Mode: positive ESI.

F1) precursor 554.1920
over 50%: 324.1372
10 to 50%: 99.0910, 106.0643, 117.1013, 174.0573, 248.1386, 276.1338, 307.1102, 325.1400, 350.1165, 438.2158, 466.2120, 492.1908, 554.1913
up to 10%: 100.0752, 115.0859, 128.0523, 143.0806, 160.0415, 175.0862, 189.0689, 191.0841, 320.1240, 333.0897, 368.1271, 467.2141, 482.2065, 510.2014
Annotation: Likely formula C23H31N5O9S ([M+H]+, ion C23H32N5O9S+). Likely class: Carboxylic acids and derivatives. RT 2.8 min.
Fragment ions: m/z 99.0910 C5H11N2+; m/z 100.0752 C5H10NO+; m/z 106.0643 C7H8N+; m/z 115.0859 C5H11N2O+; m/z 117.1013 C5H13N2O+; m/z 128.0523 C6H10NS+; m/z 143.0806 C6H11N2O2+; m/z 160.0415 C6H10NO2S+; m/z 174.0573 C7H12NO2S+; m/z 175.0862 C10H11N2O+; m/z 248.1386 C13H18N3O2+; m/z 276.1338 C14H18N3O3+; m/z 307.1102 C15H19N2O3S+; m/z 324.1372 C15H22N3O3S+; m/z 333.0897 C16H17N2O4S+; m/z 368.1271 C16H22N3O5S+; m/z 438.2158 C20H32N5O4S+; m/z 466.2120 C21H32N5O5S+ loss of C2O4; m/z 482.2065 C21H32N5O6S+ loss of C2O3; m/z 492.1908 C22H30N5O6S+ loss of CH2O3; m/z 510.2014 C22H32N5O7S+ loss of CO2; m/z 554.1913 C23H32N5O9S+ (precursor)
Candidates for C23H31N5O9S [M+H]+, with the chance of each: CCN(CCNC(=O)NC(C(=O)NC(C(=O)O)C1NC(C(=O)O)C(C)(C)S1)c1ccccc1)C(=O)C(=O)O, p=0.28; not listed, p=0.72

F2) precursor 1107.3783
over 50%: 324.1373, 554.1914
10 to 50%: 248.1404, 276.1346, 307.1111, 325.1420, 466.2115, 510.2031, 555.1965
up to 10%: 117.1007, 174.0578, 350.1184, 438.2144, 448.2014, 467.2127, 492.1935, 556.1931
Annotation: Ion formula probably C46H63N10O18S2+. This ion alone may not settle the call. RT 2.8 min.

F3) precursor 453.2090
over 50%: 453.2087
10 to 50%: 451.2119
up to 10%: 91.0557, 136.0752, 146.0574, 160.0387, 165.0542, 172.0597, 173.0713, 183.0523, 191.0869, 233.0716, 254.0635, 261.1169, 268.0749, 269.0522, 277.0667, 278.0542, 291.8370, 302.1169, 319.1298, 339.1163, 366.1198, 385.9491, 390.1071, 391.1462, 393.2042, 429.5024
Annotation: Ion formula probably C24H31F2O6+. A better scan would help confirm this. RT 2.8 min.

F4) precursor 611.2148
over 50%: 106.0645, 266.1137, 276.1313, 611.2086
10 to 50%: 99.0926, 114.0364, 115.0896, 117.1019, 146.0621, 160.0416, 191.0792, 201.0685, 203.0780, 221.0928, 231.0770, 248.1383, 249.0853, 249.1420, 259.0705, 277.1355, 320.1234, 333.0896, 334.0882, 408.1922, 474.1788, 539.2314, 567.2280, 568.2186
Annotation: Fragments with one fitting formula: 117.1019 C5H13N2O+, 106.0645 C7H8N+. No formula scored well. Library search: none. RT 2.8 min.

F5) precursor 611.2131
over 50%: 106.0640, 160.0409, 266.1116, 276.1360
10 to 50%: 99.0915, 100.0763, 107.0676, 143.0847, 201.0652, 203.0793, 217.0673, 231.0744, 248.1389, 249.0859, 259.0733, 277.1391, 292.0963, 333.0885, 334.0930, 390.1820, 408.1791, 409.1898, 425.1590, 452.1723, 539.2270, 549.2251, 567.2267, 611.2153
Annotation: Fragments with one fitting formula: 143.0847 C11H11+, 106.0640 C7H8N+, 100.0763 C5H10NO+, 99.0915 C5H11N2+. No formula scored well. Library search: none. RT 2.8 min.

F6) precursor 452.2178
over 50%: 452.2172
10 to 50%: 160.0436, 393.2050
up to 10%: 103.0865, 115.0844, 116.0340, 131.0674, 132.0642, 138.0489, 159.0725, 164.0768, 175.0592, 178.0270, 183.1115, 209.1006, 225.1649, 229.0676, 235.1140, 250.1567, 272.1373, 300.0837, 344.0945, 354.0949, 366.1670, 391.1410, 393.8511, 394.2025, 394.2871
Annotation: Fragments with one fitting formula: 116.0340 C4H6NO3+, 103.0865 C4H11N2O+. No formula scored well. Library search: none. RT 2.8 min.

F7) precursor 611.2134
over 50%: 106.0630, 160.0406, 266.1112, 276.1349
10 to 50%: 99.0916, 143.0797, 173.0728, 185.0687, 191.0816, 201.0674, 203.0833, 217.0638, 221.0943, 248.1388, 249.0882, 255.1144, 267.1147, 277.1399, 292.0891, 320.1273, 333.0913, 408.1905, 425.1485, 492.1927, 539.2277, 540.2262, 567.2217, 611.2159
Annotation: Losses from the precursor: CO2 to 567.2217. Fragments with one fitting formula: 99.0916 C5H11N2+. No formula scored well. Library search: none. RT 2.8 min.

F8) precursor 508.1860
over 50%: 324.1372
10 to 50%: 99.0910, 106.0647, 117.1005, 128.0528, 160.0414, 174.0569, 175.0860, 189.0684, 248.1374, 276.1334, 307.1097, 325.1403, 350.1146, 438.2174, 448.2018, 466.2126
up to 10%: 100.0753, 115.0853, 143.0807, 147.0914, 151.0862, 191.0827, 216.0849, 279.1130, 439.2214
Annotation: Fragments with one fitting formula: 147.0914 C9H11N2+, 143.0807 C6H11N2O2+, 106.0647 C7H8N+, 99.0910 C5H11N2+. No formula scored well. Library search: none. RT 2.8 min.

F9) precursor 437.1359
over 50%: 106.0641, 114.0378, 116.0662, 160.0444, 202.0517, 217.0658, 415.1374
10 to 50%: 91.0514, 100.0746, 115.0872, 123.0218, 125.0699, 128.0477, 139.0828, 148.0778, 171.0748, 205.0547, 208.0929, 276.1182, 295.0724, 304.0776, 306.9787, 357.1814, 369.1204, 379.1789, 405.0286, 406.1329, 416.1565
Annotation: Fragments with one fitting formula: 115.0872 C5H11N2O+, 106.0641 C7H8N+. No formula scored well. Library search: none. RT 2.9 min.

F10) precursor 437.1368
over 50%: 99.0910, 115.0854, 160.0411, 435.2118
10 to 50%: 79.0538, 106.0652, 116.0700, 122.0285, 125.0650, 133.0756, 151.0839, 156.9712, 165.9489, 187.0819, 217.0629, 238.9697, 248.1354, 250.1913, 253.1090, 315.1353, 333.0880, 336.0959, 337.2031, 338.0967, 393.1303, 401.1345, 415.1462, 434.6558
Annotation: Fragments with one fitting formula: 133.0756 C8H9N2+, 116.0700 C5H10NO2+, 115.0854 C5H11N2O+, 106.0652 C7H8N+, 99.0910 C5H11N2+, 79.0538 C6H7+. No formula scored well. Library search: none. RT 2.9 min.

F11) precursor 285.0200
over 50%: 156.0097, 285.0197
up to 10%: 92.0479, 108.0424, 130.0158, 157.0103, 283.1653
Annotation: [M+H]+ of C10H9ClN4O2S; best candidate, uncertain: Sulfachloropyridazine, Nc1ccc(S(=O)(=O)Nc2ccc(Cl)nn2)cc1. Likely class: Benzene and substituted derivatives. A better scan would help confirm this. RT 3.0 min.
Fragment ions: m/z 130.0158 C4H5ClN3+; m/z 156.0097 C4H4N4OS+•; m/z 285.0197 C10H10ClN4O2S+ (precursor)
Candidates for C10H9ClN4O2S [M+H]+, with the chance of each: Sulfachloropyridazine, Nc1ccc(S(=O)(=O)Nc2ccc(Cl)nn2)cc1, p=0.53; Sulfaclozine, Nc1ccc(S(=O)(=O)Nc2cncc(Cl)n2)cc1, p=0.27; sulfachlorpyrazine, Nc1ccc(S(=O)(=O)Nc2cnc(Cl)cn2)cc1, p=0.05; not listed, p=0.15

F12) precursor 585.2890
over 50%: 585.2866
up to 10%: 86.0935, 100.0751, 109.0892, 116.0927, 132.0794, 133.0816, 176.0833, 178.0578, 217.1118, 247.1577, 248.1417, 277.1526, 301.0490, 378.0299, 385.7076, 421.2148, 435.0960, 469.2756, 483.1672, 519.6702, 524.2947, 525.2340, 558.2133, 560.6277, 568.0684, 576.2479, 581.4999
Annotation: Ion formula probably C24H50KO13+. A better scan would help confirm this. RT 3.0 min.

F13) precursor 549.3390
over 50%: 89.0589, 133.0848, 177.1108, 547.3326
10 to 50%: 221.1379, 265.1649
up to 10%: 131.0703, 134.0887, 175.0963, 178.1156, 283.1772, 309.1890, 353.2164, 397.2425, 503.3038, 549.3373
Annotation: [M+H]+ of C24H50O13; a weak lead is dodecaethylene glycol, OCCOCCOCCOCCOCCOCCOCCOCCOCCOCCOCCOCCO or something close to it. What was isolated is the M+2 isotope of that ion. RT 3.0 min.

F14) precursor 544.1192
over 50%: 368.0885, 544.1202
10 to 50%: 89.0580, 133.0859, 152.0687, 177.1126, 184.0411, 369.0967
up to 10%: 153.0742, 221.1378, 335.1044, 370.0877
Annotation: [M+H]+ of C22H23F2N3O9S; a weak lead is COc1ccnc(CSc2nc3cc(OC(F)F)ccc3n2C2OC(C(=O)O)C(O)C(O)C2O)c1OC or something close to it. RT 3.1 min.
Fragment ions: m/z 133.0859 C6H13O3+; m/z 544.1202 C22H24F2N3O9S+ (precursor)
Candidates for C22H23F2N3O9S [M+H]+, with the chance of each: COc1ccnc(CSc2nc3cc(OC(F)F)ccc3n2C2OC(C(=O)O)C(O)C(O)C2O)c1OC, p=0.35; COc1ccnc(CSc2nc3ccc(OC(F)F)cc3n2C2OC(C(=O)O)C(O)C(O)C2O)c1OC (in silico), p=0.05; not listed, p=0.60

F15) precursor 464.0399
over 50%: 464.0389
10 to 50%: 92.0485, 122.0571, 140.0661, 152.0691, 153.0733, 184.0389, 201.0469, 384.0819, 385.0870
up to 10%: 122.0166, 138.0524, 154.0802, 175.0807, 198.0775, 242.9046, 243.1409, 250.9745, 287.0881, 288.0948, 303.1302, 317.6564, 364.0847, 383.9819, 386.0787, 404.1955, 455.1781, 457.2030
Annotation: Losses from the precursor: SO3 to 384.0819. Fragments with one fitting formula: 92.0485 C6H6N+. No formula scored well. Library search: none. RT 3.1 min.

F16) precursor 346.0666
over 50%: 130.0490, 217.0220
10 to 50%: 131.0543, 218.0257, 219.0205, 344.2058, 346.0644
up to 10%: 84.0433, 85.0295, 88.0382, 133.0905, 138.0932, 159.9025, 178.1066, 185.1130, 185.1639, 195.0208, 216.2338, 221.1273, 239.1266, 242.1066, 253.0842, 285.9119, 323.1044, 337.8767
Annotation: Fragments with one fitting formula: 130.0490 C5H8NO3+, 88.0382 C3H6NO2+. No formula scored well. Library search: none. RT 3.1 min.

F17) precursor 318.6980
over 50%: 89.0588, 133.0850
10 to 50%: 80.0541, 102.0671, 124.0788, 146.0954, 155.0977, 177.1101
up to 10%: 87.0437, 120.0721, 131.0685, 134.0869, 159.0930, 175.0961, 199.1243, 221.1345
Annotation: Fragments with one fitting formula: 89.0588 C4H9O2+, 87.0437 C4H7O2+. Commonly read as 89.0588 (polyethylene glycol unit), though other structures fit. No formula scored well. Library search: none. RT 3.2 min.

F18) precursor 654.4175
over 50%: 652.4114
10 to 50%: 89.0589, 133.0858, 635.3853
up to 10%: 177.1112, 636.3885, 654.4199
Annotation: [M+NH4]+ of C28H58O15, probably HO-PEG14-OH, OCCOCCOCCOCCOCCOCCOCCOCCOCCOCCOCCOCCOCCOCCO. What was isolated is the M+2 isotope of that ion. RT 3.2 min.

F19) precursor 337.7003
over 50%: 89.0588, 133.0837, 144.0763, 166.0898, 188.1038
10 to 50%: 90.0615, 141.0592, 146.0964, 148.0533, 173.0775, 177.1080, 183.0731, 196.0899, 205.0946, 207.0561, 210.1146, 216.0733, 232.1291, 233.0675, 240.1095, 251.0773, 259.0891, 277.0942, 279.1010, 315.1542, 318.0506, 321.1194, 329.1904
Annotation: Fragments with one fitting formula: 89.0588 C4H9O2+. Commonly read as 89.0588 (polyethylene glycol unit), though other structures fit. No formula scored well. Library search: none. RT 3.2 min.

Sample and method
Species: Homo sapiens
Instrument: maXis impact HD
Extract: 90% ethanol-water
Material: stool (fecal swab)
Method: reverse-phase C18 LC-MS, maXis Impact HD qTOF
Title: American Gut Phase 1 - Metabolomics
